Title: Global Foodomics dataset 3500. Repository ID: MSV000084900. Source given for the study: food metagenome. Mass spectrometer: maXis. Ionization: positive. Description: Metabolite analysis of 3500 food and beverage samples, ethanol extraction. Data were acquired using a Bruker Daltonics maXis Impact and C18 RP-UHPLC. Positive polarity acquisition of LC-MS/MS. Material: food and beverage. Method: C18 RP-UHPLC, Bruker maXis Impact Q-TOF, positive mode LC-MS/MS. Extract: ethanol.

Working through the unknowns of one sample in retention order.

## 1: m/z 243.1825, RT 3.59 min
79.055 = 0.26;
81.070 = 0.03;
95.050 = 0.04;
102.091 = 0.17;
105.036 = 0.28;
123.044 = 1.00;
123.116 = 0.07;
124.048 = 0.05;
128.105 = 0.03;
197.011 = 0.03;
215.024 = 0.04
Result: Low-mass fragments fit 123.116 C9H15+, 102.091 C5H12NO+. Formula: undetermined. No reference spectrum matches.

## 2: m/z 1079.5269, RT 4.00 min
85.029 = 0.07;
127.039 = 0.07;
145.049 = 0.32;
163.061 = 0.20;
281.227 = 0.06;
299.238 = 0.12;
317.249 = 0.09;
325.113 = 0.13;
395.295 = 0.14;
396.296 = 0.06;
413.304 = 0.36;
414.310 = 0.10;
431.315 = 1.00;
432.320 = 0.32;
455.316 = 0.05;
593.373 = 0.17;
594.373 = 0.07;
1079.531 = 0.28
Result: [M+H]+ of C51H82O24; a weak lead is CC1CCC2(OC1)OC1CC3C4CCC5CC(OC6OC(CO)C(OC7OC(CO)C(O)C(OC8OC(CO)C(O)C(O)C8O)C7OC7OC(CO)C(O)C(O)C7O)C(O)C6O)CCC5(C)C4CC(=O)C3(C)C1C2C or something close to it. Likely class: Steroids and steroid derivatives.
Assigned peaks: 1079.531: precursor; 455.316: C29H43O4+; 431.315: C27H43O4+; 413.304: C27H41O3+; 395.295: C27H39O2+; 325.113: C12H21O10+; 317.249: C21H33O2+; 299.238: C21H31O+; 281.227: C21H29+; 163.061: C6H11O5+; 145.049: C6H9O4+; 127.039: C6H7O3+; 85.029: C4H5O2+

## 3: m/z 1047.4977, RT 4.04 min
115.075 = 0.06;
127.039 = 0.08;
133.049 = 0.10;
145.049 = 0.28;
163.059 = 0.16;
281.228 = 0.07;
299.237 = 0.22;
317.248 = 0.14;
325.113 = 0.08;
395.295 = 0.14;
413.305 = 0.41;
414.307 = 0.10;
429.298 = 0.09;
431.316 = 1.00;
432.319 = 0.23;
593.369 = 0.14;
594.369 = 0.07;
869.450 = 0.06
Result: Low-mass fragments fit 127.039 C6H7O3+, 115.075 C6H11O2+. Formula: undetermined. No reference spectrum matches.

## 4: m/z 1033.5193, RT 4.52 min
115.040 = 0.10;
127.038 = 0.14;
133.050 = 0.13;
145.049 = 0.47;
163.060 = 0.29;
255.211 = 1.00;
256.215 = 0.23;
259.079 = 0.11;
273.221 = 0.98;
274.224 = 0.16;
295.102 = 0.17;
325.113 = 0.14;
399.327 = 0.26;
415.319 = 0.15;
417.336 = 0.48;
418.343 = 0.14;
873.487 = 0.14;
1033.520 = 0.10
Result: Ion C50H81O22+, likely [M+H-H2O]+ of C50H82O23; structure open.
Ranked candidates: Gitonin, CC1CCC2(OC1)OC1CC3C4CCC5CC(OC6OC(CO)C(OC7OC(CO)C(O)C(OC8OCC(O)C(O)C8O)C7OC7OC(CO)C(O)C(O)C7O)C(O)C6O)C(O)CC5(C)C4CCC3(C)C1C2C as [M+H-H2O]+ (0.06); CC1CCC2(OC1)OC1CC3C4CC=C5CC(OC6OC(CO)C(OC7OC(CO)C(O)C(OC8OCC(O)C(O)C8O)C7OC7OC(CO)C(O)C(O)C7O)C(O)C6O)CCC5(C)C4CCC3(C)C1C2C as [M+H]+ (0.04); CC(CCC1(O)OC2CC3C4CC=C5CC(OC6OC(CO)C(OC7OC(CO)C(O)C(OC8OCC(O)C(O)C8O)C7O)C(O)C6O)CCC5(C)C4CCC3(C)C2C1C)COC1OC(CO)C(O)C(O)C1O as [M+H-H2O]+ (0.03); other (0.87)
Assigned peaks: 1033.520: precursor; 418.343: C27H46O3+•; 417.336: C27H45O3+; 415.319: C27H43O3+; 399.327: C27H43O2+; 325.113: C12H21O10+; 295.102: C11H19O9+; 273.221: C19H29O+; 255.211: C19H27+; 163.060: C6H11O5+; 145.049: C6H9O4+; 133.050: C5H9O4+; 127.038: C6H7O3+; 115.040: C5H7O3+

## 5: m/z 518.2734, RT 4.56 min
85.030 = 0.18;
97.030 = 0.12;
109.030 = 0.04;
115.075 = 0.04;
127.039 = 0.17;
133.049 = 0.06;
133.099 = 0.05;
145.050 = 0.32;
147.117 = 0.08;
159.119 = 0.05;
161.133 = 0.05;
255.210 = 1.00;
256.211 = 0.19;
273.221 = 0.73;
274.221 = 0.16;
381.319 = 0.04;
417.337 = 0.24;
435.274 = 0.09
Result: Low-mass fragments fit 147.117 C11H15+, 145.050 C6H9O4+, 127.039 C6H7O3+. Formula: undetermined. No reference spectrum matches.

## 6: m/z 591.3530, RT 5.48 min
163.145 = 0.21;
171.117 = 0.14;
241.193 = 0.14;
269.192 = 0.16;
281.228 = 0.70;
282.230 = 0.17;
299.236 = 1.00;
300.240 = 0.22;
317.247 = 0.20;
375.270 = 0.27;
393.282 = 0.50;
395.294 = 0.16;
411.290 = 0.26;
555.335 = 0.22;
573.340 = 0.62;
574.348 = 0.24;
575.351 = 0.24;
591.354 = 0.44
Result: Ion formula probably C33H51O9+.
Assigned peaks: 591.354: precursor; 574.348: C33H50O8+•; 573.340: C33H49O8+ loss of H2O; 411.290: C27H39O3+; 395.294: C27H39O2+; 317.247: C21H33O2+; 299.236: C21H31O+; 281.228: C21H29+; 171.117: C13H15+

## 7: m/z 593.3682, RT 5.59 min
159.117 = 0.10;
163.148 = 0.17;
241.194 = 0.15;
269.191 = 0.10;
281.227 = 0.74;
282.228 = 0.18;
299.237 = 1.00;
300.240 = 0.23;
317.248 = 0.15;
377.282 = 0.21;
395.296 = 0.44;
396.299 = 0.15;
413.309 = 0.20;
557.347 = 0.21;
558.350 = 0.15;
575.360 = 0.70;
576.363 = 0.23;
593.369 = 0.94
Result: Ion C33H53O9+, likely [M+H]+ of C33H52O9; structure open.
Assigned peaks: 593.369: precursor; 575.360: C33H51O8+ loss of H2O; 557.347: C33H49O7+ loss of 2 H2O; 395.296: C27H39O2+; 317.248: C21H33O2+; 299.237: C21H31O+; 281.227: C21H29+; 269.191: C19H25O+; 163.148: C12H19+; 159.117: C12H15+

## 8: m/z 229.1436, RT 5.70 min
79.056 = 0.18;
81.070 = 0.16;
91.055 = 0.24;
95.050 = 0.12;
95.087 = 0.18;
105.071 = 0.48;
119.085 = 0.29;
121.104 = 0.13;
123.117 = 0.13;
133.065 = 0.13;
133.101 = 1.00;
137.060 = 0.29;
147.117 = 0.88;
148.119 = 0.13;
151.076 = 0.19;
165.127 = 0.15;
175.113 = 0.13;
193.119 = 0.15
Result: Ion C12H21O4+, likely [M+H]+ of C12H20O4; structure open.
Assigned peaks: 175.113: C12H15O+ loss of 3 H2O; 165.127: C11H17O+ loss of CH2O2 + H2O; 151.076: C9H11O2+ loss of C3H10O2; 147.117: C11H15+ loss of CH6O4; 133.101: C10H13+ loss of C2H8O4; 133.065: C9H9O+ loss of C3H12O3; 123.117: C9H15+; 119.085: C9H11+; 105.071: C8H9+; 95.050: C6H7O+; 91.055: C7H7+; 81.070: C6H9+

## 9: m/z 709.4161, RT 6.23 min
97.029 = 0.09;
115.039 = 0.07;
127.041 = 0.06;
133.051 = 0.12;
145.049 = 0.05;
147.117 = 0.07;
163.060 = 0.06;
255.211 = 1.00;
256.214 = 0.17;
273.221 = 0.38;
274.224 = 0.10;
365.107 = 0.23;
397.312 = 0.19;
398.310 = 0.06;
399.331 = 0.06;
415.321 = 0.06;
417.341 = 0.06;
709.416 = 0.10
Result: Ion C38H61O12+, likely [M+H]+ of C38H60O12; structure open. Likely class: Steroids and steroid derivatives.
Ranked candidates for C38H60O12 [M+H]+: CC1CCC2(OC1)OC1CC3C4CC=C5CC(OC6OC(CO)C(OC7OCC(O)(CO)C7O)C(O)C6O)CCC5(C)C4CCC3(C)C1C2C (0.10); CC1CCC2(OC1)OC1CC3C4CC=C5CC(OC6OC(COC7OCC(O)C(O)C7O)C(O)C(O)C6O)CCC5(C)C4CCC3(C)C1C2C (0.03); other (0.87)
Assigned peaks: 709.416: precursor; 415.321: C27H43O3+; 397.312: C27H41O2+; 365.107: C14H21O11+; 273.221: C19H29O+; 255.211: C19H27+; 163.060: C6H11O5+; 147.117: C11H15+; 145.049: C6H9O4+; 115.039: C5H7O3+; 97.029: C5H5O2+

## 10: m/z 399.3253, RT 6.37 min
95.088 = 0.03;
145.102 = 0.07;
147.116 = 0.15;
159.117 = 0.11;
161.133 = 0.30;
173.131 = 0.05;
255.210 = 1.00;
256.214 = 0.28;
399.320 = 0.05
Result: Ion C27H43O2+, likely [M+H]+ of C27H42O2; structure open.
Assigned peaks: 255.210: C19H27+; 161.133: C12H17+; 159.117: C12H15+; 147.116: C11H15+; 145.102: C11H13+

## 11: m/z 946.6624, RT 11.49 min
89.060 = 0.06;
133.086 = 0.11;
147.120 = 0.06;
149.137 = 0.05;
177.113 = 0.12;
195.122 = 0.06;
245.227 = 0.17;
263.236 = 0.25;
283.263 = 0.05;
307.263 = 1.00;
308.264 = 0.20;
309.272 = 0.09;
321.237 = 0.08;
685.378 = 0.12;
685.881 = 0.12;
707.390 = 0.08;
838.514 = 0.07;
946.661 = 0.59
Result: Low-mass fragments fit 133.086 C6H13O3+, 89.060 C4H9O2+. Formula: undetermined. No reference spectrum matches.

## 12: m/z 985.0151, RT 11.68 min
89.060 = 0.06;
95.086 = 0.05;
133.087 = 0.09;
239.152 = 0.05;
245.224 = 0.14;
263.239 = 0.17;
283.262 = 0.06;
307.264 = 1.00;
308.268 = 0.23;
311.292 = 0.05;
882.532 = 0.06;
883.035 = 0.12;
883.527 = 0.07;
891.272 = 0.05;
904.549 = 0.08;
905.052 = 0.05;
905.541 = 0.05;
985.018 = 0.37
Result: Low-mass fragments fit 95.086 C7H11+, 89.060 C4H9O2+. Formula: undetermined. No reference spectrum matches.

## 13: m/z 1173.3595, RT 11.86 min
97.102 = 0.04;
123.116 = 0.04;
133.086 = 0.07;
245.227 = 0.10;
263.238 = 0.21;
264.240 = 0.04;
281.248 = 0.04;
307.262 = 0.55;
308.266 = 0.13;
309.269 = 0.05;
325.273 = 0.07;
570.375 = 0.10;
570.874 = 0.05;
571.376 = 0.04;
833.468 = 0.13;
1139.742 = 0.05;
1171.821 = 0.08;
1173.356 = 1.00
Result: Low-mass fragments fit 133.086 C6H13O3+, 123.116 C9H15+, 97.102 C7H13+. Formula: undetermined. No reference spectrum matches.

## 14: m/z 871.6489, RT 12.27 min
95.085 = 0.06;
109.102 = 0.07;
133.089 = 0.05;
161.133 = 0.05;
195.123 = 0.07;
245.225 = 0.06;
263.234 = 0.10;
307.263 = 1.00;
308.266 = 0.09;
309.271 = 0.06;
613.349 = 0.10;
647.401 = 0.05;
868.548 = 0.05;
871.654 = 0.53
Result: Low-mass fragments fit 161.133 C12H17+, 109.102 C8H13+, 95.085 C7H11+. Formula: undetermined. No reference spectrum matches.

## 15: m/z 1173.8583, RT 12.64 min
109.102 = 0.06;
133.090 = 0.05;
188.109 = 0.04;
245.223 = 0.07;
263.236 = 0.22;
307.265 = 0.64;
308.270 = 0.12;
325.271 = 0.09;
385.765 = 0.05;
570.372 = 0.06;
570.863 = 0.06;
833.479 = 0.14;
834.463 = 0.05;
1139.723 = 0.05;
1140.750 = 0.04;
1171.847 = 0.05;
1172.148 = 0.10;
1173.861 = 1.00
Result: Low-mass fragments fit 109.102 C8H13+. Formula: undetermined. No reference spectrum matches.

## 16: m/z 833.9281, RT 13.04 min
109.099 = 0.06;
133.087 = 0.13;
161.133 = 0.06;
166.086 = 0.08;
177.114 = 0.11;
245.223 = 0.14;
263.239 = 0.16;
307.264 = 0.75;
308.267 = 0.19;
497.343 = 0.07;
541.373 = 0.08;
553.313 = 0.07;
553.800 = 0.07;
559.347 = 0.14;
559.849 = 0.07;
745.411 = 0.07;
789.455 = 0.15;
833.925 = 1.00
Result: Low-mass fragments fit 133.087 C6H13O3+. Formula: undetermined. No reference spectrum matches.

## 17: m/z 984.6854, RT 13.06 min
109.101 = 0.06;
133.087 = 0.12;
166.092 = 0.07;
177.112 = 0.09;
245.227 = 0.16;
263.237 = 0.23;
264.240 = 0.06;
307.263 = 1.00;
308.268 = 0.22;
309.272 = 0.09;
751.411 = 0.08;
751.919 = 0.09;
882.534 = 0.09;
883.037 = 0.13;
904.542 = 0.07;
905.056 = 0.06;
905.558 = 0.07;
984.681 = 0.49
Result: Low-mass fragments fit 133.087 C6H13O3+, 109.101 C8H13+. Formula: undetermined. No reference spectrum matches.

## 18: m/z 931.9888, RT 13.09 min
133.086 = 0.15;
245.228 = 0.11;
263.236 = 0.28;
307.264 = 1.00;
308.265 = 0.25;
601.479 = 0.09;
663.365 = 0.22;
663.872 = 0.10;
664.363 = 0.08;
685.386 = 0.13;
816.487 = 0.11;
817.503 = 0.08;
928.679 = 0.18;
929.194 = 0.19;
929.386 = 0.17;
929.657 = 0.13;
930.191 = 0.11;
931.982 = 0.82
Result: Low-mass fragments fit 133.086 C6H13O3+. Formula: undetermined. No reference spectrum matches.

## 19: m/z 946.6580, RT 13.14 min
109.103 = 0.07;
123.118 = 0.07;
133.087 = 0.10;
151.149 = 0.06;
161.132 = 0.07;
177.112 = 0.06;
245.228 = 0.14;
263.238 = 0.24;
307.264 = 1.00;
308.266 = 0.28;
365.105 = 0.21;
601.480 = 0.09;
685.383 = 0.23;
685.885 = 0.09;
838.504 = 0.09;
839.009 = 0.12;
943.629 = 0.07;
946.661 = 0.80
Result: Low-mass fragments fit 161.132 C12H17+, 151.149 C11H19+. Formula: undetermined. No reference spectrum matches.
